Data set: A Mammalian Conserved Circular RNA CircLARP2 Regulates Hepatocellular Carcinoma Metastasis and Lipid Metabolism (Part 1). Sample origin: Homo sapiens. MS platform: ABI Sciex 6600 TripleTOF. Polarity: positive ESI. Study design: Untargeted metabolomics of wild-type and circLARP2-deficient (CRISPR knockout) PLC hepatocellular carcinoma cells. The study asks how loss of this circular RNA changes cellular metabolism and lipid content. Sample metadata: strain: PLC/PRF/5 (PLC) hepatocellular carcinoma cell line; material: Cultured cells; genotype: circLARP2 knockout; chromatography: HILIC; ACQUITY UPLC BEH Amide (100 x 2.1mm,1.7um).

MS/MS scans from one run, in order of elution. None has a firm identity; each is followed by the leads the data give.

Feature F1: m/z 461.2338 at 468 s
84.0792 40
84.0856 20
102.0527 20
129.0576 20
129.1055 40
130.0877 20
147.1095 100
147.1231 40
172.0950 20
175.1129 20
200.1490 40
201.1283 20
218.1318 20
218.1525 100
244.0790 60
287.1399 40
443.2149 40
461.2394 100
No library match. No formula scored well. Fragments with one fitting formula: 147.1231 C5H15N4O+, 130.0877 C6H12NO2+, 84.0792 C5H10N+. Often a marker: 84.0792 (lysine or pipecolate immonium); isomers are possible.

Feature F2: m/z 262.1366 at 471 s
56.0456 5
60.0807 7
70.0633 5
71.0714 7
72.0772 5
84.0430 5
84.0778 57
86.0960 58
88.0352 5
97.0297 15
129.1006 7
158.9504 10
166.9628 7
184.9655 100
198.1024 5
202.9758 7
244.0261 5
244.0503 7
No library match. No formula scored well. Fragments with one fitting formula: 60.0807 C3H10N+. The spectrum may be mixed.

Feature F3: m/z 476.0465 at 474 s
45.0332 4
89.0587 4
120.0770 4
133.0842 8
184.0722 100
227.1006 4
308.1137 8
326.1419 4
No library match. Candidate ion formulas, none certain: C17H18NO13S+, score 0.08.

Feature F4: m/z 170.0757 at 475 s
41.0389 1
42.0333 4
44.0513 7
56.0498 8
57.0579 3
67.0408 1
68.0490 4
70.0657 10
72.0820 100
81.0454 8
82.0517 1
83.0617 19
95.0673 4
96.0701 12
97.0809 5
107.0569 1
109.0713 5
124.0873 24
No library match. Candidate ion formulas, none certain: C7H12N3S+, score 0.20. Fragments with one fitting formula: 83.0617 C4H7N2+, 81.0454 C4H5N2+, 70.0657 C4H8N+, 56.0498 C3H6N+.

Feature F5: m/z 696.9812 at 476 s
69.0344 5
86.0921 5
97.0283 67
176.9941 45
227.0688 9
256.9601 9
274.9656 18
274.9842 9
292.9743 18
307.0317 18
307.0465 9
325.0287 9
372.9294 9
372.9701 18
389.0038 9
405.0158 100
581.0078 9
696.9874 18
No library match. Candidate ion formulas, none certain: C22H19O22P2+, score 0.36.

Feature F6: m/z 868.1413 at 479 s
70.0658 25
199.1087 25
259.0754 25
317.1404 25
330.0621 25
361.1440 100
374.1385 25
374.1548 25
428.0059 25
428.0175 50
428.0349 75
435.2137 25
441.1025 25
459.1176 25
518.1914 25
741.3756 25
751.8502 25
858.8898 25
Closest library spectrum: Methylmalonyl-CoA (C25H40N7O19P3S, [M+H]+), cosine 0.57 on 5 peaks; too weak to name it. No formula scored well. Fragments with one fitting formula: 70.0658 C4H8N+. Often a marker: 70.0658 (proline immonium); isomers are possible. The spectrum may be mixed.

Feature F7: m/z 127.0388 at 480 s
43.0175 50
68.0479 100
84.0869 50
Ion formula probably C6H7O3+. Some main peaks are unassigned, so the spectrum may be mixed.

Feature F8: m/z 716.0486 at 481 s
70.0658 14 C4H8N+
86.0934 14
136.0658 71
404.9793 14
405.0076 14
580.9981 14
617.2644 14
618.0746 29 C24H22N5O11P2+ (loss of H3PO4)
713.7935 14
716.0592 100 precursor
[M+H]+ of C24H24N5O15P3; best candidate, uncertain: 3'-O-(4-Benzoyl)benzoyl ATP, Nc1ncnc2c1ncn2C1OC(COP(=O)(O)OP(=O)(O)OP(=O)(O)O)C(OC(=O)c2ccc(C(=O)c3ccccc3)cc2)C1O. Confidence 0.51. The spectrum may be mixed.

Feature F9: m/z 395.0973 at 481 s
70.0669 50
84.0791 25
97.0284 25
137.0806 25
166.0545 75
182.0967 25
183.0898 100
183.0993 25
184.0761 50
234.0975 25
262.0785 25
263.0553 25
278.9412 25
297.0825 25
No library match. No formula scored well. Losses from the precursor: C5H8O4 to 263.0553. Fragments with one fitting formula: 84.0791 C5H10N+. Often a marker: 84.0791 (lysine or pipecolate immonium); isomers are possible.

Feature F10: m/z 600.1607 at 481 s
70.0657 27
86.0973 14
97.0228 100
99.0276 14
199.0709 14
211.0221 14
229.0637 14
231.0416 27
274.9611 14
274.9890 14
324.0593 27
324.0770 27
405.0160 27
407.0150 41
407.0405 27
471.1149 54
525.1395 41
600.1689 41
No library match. No formula scored well. Losses from the precursor: C5H7NO3 to 471.1149. Fragments with one fitting formula: 86.0973 C5H12N+, 70.0657 C4H8N+. Often a marker: 70.0657 (proline immonium); isomers are possible. The spectrum may be mixed.

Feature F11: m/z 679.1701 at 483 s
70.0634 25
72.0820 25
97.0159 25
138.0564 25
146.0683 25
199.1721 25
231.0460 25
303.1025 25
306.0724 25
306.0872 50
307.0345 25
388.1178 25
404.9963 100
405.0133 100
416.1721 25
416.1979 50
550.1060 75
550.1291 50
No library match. No formula scored well. Losses from the precursor: C5H7NO3 to 550.1291. Fragments with one fitting formula: 72.0820 C4H10N+.

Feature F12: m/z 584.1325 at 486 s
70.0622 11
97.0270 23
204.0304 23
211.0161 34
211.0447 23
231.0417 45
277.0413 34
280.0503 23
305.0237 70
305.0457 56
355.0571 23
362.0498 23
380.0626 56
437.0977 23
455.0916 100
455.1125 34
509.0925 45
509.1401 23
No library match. No formula scored well. Losses from the precursor: C5H7NO3 to 455.0916.

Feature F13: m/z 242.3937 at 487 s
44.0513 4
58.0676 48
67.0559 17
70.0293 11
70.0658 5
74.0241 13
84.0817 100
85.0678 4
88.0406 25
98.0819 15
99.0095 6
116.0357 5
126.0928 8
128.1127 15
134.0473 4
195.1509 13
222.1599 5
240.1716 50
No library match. No formula scored well. The spectrum may be mixed.

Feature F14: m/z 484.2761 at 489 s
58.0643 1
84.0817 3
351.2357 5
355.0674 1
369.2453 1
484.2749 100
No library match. Candidate ion formulas, none certain: C21H42NO11+, score 0.34. Fragments with one fitting formula: 84.0817 C5H10N+, 58.0643 C3H8N+. Often a marker: 84.0817 (lysine or pipecolate immonium); isomers are possible.

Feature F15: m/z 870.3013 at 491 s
184.0782 23
204.0868 91 C8H14NO5+
222.0910 100 C15H12NO+
366.1229 31 C10H24NO13+
366.1498 38 C25H20NO2+
367.1346 23 C25H19O3+
384.1529 68 C14H26NO11+
528.1780 23 C16H34NO18+
528.2135 31 C17H38NO17+
546.1979 31 C20H36NO16+
690.2013 23
690.2567 31 C30H44NO17+
690.2678 23 C23H48NO22+
690.2862 31 C27H48NO19+
708.2336 23
708.2673 38 C30H46NO18+
852.3257 48
870.2941 31
C32H56NO26+; most likely C32H55NO26 as [M+H]+. No structure assigned. A better scan would help confirm this. Confidence 0.70.

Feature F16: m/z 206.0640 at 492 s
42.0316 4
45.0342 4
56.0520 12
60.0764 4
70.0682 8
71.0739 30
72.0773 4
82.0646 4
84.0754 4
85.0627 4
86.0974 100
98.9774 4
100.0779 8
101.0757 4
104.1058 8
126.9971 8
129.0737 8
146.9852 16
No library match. Candidate ion formulas, none certain: C11H12NOS+, score 0.33; C7H12NO6+, score 0.09.

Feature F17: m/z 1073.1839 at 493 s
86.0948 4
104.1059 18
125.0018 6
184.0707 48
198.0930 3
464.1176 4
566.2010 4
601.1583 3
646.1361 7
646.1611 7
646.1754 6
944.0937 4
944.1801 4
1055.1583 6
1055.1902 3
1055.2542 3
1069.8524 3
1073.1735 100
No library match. No formula scored well. Fragments with one fitting formula: 104.1059 C5H14NO+, 86.0948 C5H12N+. Often a marker: 104.1059 (choline); isomers are possible.

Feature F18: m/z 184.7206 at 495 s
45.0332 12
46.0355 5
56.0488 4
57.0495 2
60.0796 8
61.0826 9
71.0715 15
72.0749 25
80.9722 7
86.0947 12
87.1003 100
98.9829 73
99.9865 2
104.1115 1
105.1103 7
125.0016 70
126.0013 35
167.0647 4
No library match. No formula scored well.

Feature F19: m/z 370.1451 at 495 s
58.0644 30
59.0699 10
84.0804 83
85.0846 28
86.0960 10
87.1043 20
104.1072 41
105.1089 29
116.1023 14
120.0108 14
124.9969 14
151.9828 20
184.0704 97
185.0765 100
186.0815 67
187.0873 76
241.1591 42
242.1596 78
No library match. No formula scored well. Fragments with one fitting formula: 104.1072 C5H14NO+, 86.0960 C5H12N+, 84.0804 C5H10N+, 58.0644 C3H8N+. Often a marker: 104.1072 (choline), 84.0804 (lysine or pipecolate immonium); isomers are possible.

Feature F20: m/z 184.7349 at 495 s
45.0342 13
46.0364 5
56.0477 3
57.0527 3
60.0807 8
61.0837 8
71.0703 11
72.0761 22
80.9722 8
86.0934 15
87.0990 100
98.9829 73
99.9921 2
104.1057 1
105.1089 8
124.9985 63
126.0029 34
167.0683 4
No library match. No formula scored well. The spectrum may be mixed.

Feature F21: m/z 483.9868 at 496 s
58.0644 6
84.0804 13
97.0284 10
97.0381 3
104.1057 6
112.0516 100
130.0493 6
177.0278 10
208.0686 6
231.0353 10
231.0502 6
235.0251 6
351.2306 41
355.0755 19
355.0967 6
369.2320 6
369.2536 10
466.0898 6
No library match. No formula scored well. Fragments with one fitting formula: 104.1057 C5H14NO+, 84.0804 C5H10N+, 58.0644 C3H8N+. The spectrum may be mixed.

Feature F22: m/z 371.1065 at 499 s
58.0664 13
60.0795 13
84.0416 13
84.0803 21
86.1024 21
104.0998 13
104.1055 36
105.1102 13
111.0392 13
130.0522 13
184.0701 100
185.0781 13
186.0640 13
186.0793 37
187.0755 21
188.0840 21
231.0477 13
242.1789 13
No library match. No formula scored well. Fragments with one fitting formula: 104.1055 C5H14NO+, 84.0803 C5H10N+, 60.0795 C3H10N+, 58.0664 C3H8N+. Often a marker: 104.1055 (choline), 84.0803 (lysine or pipecolate immonium); isomers are possible. The spectrum may be mixed.

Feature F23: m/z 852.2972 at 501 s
126.0530 9
138.0510 9
163.0617 28
168.0719 28
184.0642 9
204.0860 61 C8H14NO5+
204.1060 19
325.0939 19
325.1141 47 C12H21O10+
366.1296 47
367.1089 9
367.1359 38
368.1220 9 C13H22NO11+
368.1463 9
528.1663 19
528.1921 19 C20H34NO15+
690.2393 19 C26H44NO20+
852.2979 100 precursor
Ion formula probably C32H54NO25+. Confidence 0.71.
Candidates, with the chance of each: Man4GlcNAc-IV, CC(=O)NC1C(O)OC(CO)C(OC2OC(COC3OC(CO)C(O)C(O)C3O)C(O)C(OC3OC(CO)C(O)C(O)C3OC3OC(CO)C(O)C(O)C3O)C2O)C1O as [M+H-H2O]+ (7%) | Man4GlcNAc-III, CC(=O)NC1C(O)OC(CO)C(OC2OC(COC3OC(CO)C(O)C(OC4OC(CO)C(O)C(O)C4O)C3O)C(O)C(OC3OC(CO)C(O)C(O)C3O)C2O)C1O as [M+H-H2O]+ (5%) | 6-Man4GlcNAc-II, CC(=O)NC1C(O)OC(CO)C(OC2OC(COC3OC(CO)C(O)C(OC4OC(CO)C(O)C(O)C4OC4OC(CO)C(O)C(O)C4O)C3O)C(O)C(O)C2O)C1O as [M+H-H2O]+ (4%) | CC(=O)NC1C2OC(CO)C(O)C1OC1OC(C(O)COC3OC(CO)C(OC4OC(COC5OC(CO)C(O)C(O)C5O)C(O)C(O)C4O)C(O2)C3O)C(O)C1O as [M+H]+ (4%) | not listed (80%)

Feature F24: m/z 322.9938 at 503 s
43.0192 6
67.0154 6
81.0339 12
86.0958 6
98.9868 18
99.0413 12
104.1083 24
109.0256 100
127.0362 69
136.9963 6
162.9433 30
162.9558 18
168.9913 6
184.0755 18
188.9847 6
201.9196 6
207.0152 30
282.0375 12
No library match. No formula scored well. Fragments with one fitting formula: 104.1083 C5H14NO+, 86.0958 C5H12N+, 43.0192 C2H3O+. Often a marker: 104.1083 (choline); isomers are possible.

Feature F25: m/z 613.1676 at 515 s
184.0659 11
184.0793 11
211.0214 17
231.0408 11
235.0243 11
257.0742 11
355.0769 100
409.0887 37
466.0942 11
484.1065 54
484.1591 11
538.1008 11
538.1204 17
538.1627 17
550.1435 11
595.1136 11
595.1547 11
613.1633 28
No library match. Candidate ion formulas, none certain: C26H33N2O13S+, score 0.27. Losses from the precursor: H2O to 595.1547.
